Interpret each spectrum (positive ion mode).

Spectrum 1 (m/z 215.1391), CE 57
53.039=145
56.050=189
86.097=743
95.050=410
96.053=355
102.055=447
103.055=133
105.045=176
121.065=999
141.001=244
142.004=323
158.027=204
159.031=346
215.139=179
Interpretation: Best ion formula, uncertain: C10H19N2O3+. A better scan would help confirm this. The spectrum may be mixed. RT 1.2 min.
Peaks:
53.039 C4H5+
56.050 C3H6N+
86.097 C5H12N+
95.050 C6H7O+
102.055 C4H8NO2+
103.055 C8H7+
105.045 C6H5N2+
121.065 C8H9O+ (loss of C2H10N2O2)
215.139 C10H19N2O3+ (precursor)

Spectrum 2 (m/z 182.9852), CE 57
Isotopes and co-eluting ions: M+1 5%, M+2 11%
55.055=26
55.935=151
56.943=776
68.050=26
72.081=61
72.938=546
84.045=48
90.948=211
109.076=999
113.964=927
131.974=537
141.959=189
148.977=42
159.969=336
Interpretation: Likely inorganic or metal-containing ion. RT 1.2 min.

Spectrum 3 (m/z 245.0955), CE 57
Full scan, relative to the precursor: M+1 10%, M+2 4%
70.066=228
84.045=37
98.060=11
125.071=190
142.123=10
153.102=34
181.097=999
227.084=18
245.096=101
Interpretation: Tentatively Cyclo(L-Pro-OMet), C[S+]([O-])CCC1NC(=O)C2CCCN2C1=O or a related isomer (C10H16N2O3S, [M+H]+). RT 1.2 min.
Possible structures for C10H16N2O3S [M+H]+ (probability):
Cyclo(L-Pro-OMet), C[S+]([O-])CCC1NC(=O)C2CCCN2C1=O, p=66%
something else, p=34%
Peaks:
70.066 C4H8N+
125.071 C6H9N2O+
181.097 C9H13N2O2+ (loss of CH4OS)
245.096 C10H17N2O3S+ (precursor)

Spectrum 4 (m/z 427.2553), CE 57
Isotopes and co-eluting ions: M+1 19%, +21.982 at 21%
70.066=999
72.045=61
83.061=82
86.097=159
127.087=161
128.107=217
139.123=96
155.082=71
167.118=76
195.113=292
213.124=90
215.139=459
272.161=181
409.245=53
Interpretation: Likely formula C20H34N4O6 ([M+H]+, ion C20H35N4O6+). RT 1.2 min.
Possible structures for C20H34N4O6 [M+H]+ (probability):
CC(=O)NC(CC(C)C)C(=O)NCC(=O)N1CCCC1C(=O)NC(C(=O)O)C(C)C (in silico), p=12%
something else, p=88%
Peaks:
70.066 C4H8N+
72.045 C3H6NO+
83.061 C4H7N2+
86.097 C5H12N+
127.087 C6H11N2O+
128.107 C7H14NO+
139.123 C8H15N2+
155.082 C7H11N2O2+
167.118 C9H15N2O+
195.113 C10H15N2O2+
213.124 C10H17N2O3+
215.139 C10H19N2O3+
272.161 C12H22N3O4+
409.245 C20H33N4O5+ (loss of H2O)

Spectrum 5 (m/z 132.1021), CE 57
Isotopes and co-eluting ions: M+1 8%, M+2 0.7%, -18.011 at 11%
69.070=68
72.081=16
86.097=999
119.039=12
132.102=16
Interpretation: Likely formula C6H13NO2 ([M+H]+, ion C6H14NO2+). Class: Carboxylic acids and derivatives. RT 1.3 min.
Possible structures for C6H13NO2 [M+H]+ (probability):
Leucine, CC(C)CC(N)C(=O)O, p=17%
Norleucine, CCCCC(N)C(=O)O, p=10%
Isoleucine, CCC(C)C(N)C(=O)O, p=3%
something else, p=70%
Peaks:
69.070 C5H9+ (loss of CH5NO2)
86.097 C5H12N+ (loss of CH2O2)
132.102 C6H14NO2+ (precursor)

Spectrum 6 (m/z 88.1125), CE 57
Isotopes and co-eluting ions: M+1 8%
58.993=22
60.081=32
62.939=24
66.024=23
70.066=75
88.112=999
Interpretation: The ion is C5H14N+. A better scan would help confirm this. RT 1.3 min.

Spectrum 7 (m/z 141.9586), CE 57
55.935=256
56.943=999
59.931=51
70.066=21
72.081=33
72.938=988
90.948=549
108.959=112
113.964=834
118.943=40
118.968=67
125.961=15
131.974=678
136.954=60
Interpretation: Likely inorganic or metal-containing ion. RT 1.3 min.

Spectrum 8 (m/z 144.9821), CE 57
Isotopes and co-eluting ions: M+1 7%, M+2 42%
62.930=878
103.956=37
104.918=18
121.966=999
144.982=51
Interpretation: Likely inorganic or metal-containing ion. RT 1.3 min.

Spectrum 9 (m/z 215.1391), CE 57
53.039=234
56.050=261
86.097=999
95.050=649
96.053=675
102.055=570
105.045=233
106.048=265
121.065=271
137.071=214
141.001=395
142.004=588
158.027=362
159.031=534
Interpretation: Likely formula C10H18N2O3 ([M+H]+, ion C10H19N2O3+). Class: Carboxylic acids and derivatives. The spectrum may be mixed. RT 1.3 min.
Peaks:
53.039 C4H5+
56.050 C3H6N+
86.097 C5H12N+
95.050 C6H7O+
102.055 C4H8NO2+
105.045 C6H5N2+
121.065 C8H9O+ (loss of C2H10N2O2)
137.071 C7H9N2O+ (loss of C3H10O2)

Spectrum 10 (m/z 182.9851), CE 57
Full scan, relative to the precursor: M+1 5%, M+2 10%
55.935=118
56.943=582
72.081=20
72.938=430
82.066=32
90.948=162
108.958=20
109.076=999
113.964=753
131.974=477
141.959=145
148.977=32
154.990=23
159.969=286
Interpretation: Likely inorganic or metal-containing ion. RT 1.3 min.

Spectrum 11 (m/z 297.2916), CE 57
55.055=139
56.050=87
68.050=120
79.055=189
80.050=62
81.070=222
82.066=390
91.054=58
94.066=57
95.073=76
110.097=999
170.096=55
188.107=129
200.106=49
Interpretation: Small ions: 110.097 C7H12N+, 94.066 C6H8N+, 91.054 C7H7+, 82.066 C5H8N+, 81.070 C6H9+, 80.050 C5H6N+, 79.055 C6H7+, 68.050 C4H6N+, 56.050 C3H6N+, 55.055 C4H7+. No formula scored well. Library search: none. The spectrum may be mixed. RT 1.3 min.

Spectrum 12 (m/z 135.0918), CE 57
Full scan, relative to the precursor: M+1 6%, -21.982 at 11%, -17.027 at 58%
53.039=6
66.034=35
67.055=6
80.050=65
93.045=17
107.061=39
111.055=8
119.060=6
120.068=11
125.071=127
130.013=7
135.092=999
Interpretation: Likely formula C8H10N2 ([M+H]+, ion C8H11N2+). RT 1.3 min.
Possible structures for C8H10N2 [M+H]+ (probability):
5,6,7,8-tetrahydroquinoxaline, c1cnc2c(n1)CCCC2, p=12%
2-Allyl-6-methylpyrazine, C=CCc1cncc(C)n1, p=6%
something else, p=82%
Peaks:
53.039 C4H5+ (loss of C4H6N2)
66.034 C4H4N+ (loss of C4H7N)
67.055 C5H7+ (loss of C3H4N2)
80.050 C5H6N+ (loss of C3H5N)
93.045 C5H5N2+ (loss of C3H6)
107.061 C6H7N2+ (loss of C2H4)
119.060 C7H7N2+ (loss of CH4)
135.092 C8H11N2+ (precursor)

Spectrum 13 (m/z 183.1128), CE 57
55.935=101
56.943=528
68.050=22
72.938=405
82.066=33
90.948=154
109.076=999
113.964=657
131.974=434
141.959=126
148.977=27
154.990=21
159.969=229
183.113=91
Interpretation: The ion is C9H15N2O2+. May be an in-source fragment. Some main peaks are unassigned, so the spectrum may be mixed. The spectrum may be mixed. RT 1.3 min.

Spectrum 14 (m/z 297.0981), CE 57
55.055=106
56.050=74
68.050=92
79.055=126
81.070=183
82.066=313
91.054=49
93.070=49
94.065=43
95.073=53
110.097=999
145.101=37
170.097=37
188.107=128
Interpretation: Small ions: 110.097 C7H12N+, 82.066 C5H8N+, 81.070 C6H9+, 79.055 C6H7+, 68.050 C4H6N+, 56.050 C3H6N+. Tentative formulas, best first: C15H13N4O3+, score 0.46. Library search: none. The spectrum may be mixed. RT 1.3 min.

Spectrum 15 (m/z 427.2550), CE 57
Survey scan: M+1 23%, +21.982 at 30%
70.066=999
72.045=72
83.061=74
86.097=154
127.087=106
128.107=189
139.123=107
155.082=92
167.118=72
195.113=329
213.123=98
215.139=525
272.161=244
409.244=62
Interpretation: Likely formula C20H34N4O6 ([M+H]+, ion C20H35N4O6+). RT 1.3 min.
Possible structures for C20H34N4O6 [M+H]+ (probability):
CC(=O)NC(CC(C)C)C(=O)NCC(=O)N1CCCC1C(=O)NC(C(=O)O)C(C)C (in silico), p=12%
something else, p=88%
Peaks:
70.066 C4H8N+
72.045 C3H6NO+
83.061 C4H7N2+
86.097 C5H12N+
127.087 C6H11N2O+
128.107 C7H14NO+
139.123 C8H15N2+
155.082 C7H11N2O2+
167.118 C9H15N2O+
195.113 C10H15N2O2+
215.139 C10H19N2O3+
272.161 C12H22N3O4+

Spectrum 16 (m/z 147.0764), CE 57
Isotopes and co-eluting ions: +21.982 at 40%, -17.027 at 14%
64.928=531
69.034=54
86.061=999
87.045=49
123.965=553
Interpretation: [M+H]+ of C5H10N2O3; best candidate, uncertain: 4-Ureido-butyric acid, NC(=O)NCCCC(=O)O. Some main peaks are unassigned, so the spectrum may be mixed. RT 1.3 min.

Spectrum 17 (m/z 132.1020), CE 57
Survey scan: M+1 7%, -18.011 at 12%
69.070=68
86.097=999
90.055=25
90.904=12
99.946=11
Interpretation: Tentatively Leucine, CC(C)CC(N)C(=O)O or a related isomer (C6H13NO2, [M+H]+). Class: Carboxylic acids and derivatives. RT 1.3 min.
Possible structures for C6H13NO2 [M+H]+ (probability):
Leucine, CC(C)CC(N)C(=O)O, p=15%
Isoleucine, CCC(C)C(N)C(=O)O, p=10%
something else, p=75%
Peaks:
69.070 C5H9+ (loss of CH5NO2)
86.097 C5H12N+ (loss of CH2O2)

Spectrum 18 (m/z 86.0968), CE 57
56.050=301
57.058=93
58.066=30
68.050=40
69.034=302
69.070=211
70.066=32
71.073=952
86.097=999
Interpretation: Best ion formula, uncertain: C5H12N+. RT 1.3 min.
Possible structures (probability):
n,n,n-trimethylethenaminium, C=C[N+](C)(C)C as [M]+, p=17%
diethyl(methanidylidene)azanium, [CH-]=[N+](CC)CC as [M+H]+, p=7%
N-ethenyl-N-methylethanamine, C=CN(C)CC as [M+H]+, p=3%
something else, p=73%
Peaks:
56.050 C3H6N+ (loss of C2H6)
69.070 C5H9+ (loss of NH3)
86.097 C5H12N+ (precursor)

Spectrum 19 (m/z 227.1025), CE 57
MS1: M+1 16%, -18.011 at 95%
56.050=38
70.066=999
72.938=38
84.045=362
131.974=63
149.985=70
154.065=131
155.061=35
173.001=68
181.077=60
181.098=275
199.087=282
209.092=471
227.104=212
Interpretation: Tentatively Cyclo(Pro-Glu), O=C(O)CCC1NC(=O)C2CCCN2C1=O or a related isomer (C10H14N2O4, [M+H]+). RT 1.3 min.
Possible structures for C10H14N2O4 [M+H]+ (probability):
Cyclo(Pro-Glu), O=C(O)CCC1NC(=O)C2CCCN2C1=O, p=58%
CC(C(=O)O)N1CC(=O)N2CCCC2C1=O, p=3%
something else, p=39%
Peaks:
70.066 C4H8N+
84.045 C4H6NO+
181.098 C9H13N2O2+ (loss of CH2O2)
209.092 C10H13N2O3+ (loss of H2O)
227.104 C10H15N2O4+ (precursor)

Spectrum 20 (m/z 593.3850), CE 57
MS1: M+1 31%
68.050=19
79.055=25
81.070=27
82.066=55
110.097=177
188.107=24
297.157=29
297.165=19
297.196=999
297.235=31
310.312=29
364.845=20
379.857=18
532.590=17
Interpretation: [2M+H]+ of C19H24N2O; best candidate, uncertain: Palonosetron, O=C1c2cccc3c2C(CCC3)CN1C1CN2CCC1CC2. This ion alone may not settle the call. RT 1.3 min.
Peaks:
82.066 C5H8N+
110.097 C7H12N+
297.196 C19H25N2O+

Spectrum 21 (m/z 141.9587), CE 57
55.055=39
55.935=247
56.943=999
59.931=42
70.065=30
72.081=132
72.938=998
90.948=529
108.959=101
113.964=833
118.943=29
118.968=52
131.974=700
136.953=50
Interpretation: Likely inorganic or metal-containing ion. RT 1.4 min.

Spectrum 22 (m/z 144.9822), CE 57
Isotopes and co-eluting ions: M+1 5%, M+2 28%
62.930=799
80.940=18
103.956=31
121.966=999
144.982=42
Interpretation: Likely inorganic or metal-containing ion. RT 1.4 min.

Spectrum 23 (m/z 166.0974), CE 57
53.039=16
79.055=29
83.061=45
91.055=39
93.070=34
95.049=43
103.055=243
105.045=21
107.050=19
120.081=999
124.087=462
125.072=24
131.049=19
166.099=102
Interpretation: Likely formula C8H11N3O ([M+H]+, ion C8H12N3O+). The spectrum may be mixed. RT 1.4 min.

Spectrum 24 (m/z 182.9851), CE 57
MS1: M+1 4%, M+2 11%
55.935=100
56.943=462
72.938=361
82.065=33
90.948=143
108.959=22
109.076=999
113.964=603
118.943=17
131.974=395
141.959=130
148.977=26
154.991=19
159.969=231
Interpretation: Likely inorganic or metal-containing ion. RT 1.4 min.

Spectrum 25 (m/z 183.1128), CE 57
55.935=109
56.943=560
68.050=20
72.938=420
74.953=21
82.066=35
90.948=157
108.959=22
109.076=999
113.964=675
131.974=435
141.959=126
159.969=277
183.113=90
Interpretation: Likely inorganic or metal-containing ion. The spectrum may be mixed. RT 1.4 min.

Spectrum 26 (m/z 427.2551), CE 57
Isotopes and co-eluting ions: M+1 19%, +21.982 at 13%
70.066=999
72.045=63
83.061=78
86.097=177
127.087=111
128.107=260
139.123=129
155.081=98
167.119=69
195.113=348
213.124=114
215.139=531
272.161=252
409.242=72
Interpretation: Likely formula C20H34N4O6 ([M+H]+, ion C20H35N4O6+). RT 1.4 min.
Possible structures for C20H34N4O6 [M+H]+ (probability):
CC(=O)NC(CC(C)C)C(=O)NCC(=O)N1CCCC1C(=O)NC(C(=O)O)C(C)C (in silico), p=12%
something else, p=88%
Peaks:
70.066 C4H8N+
72.045 C3H6NO+
83.061 C4H7N2+
86.097 C5H12N+
127.087 C6H11N2O+
128.107 C7H14NO+
139.123 C8H15N2+
155.081 C7H11N2O2+
167.119 C9H15N2O+
195.113 C10H15N2O2+
213.124 C10H17N2O3+
215.139 C10H19N2O3+
272.161 C12H22N3O4+

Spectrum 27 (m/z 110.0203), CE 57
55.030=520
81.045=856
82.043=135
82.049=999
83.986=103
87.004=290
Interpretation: Likely magnesium adduct ion: MgC2H4N3O+. A better scan would help confirm this. RT 1.4 min.

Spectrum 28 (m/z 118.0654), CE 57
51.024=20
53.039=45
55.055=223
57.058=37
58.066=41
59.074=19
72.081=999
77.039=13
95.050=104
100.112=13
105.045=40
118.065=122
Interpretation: The ion is C8H8N+. A better scan would help confirm this. Some main peaks are unassigned, so the spectrum may be mixed. The spectrum may be mixed. RT 1.4 min.

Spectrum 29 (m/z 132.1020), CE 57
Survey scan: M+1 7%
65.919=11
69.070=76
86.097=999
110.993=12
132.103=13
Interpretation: Likely formula C6H13NO2 ([M+H]+, ion C6H14NO2+). RT 1.4 min.
Possible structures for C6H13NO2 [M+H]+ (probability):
Leucine, CC(C)CC(N)C(=O)O, p=27%
Norleucine, CCCCC(N)C(=O)O, p=5%
something else, p=68%
Peaks:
69.070 C5H9+ (loss of CH5NO2)
86.097 C5H12N+ (loss of CH2O2)
132.103 C6H14NO2+ (precursor)

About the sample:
Acquired on: Thermo Q Exactive HF hybrid Orbitrap
Material: bacterial growth medium
Dose: 20 µM
Treatment: Palonosetronhydrochloride
Medium: Brain Heart Infusion
Run type: medium control
Data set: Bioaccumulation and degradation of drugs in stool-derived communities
